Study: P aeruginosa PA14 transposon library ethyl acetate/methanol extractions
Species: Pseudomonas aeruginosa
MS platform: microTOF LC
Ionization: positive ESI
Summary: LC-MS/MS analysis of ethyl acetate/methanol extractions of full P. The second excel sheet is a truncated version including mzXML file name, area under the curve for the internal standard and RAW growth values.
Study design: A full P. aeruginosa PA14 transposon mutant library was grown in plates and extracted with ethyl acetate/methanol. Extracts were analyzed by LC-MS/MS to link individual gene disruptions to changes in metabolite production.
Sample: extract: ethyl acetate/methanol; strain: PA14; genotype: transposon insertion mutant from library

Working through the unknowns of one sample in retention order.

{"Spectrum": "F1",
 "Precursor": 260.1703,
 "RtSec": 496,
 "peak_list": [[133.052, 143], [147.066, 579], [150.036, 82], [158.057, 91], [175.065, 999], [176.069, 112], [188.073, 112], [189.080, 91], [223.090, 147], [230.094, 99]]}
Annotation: Reads as calcium adduct ion (CaC15H26N+). This scan alone may not settle the call. Confidence 0.72.

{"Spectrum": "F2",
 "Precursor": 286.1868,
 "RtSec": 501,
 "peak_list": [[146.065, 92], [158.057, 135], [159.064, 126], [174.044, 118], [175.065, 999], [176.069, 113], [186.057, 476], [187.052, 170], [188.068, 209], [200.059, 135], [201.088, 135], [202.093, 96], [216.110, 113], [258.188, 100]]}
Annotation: Reads as calcium adduct ion (CaC17H28N+). This scan alone may not settle the call. Confidence 0.69.

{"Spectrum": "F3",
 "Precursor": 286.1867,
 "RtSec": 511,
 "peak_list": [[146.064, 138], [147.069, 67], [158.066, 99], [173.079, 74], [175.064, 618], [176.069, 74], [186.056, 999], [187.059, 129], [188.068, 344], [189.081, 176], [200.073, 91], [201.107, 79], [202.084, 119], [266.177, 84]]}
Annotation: Reads as calcium adduct ion (CaC15H29NNa+). Confidence 0.79.

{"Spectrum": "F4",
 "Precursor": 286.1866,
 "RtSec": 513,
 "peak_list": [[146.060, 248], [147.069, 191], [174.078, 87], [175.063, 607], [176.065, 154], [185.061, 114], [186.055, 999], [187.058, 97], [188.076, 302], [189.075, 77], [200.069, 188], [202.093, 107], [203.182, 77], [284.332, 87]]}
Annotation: Reads as calcium adduct ion (CaC17H28N+). Confidence 0.81.
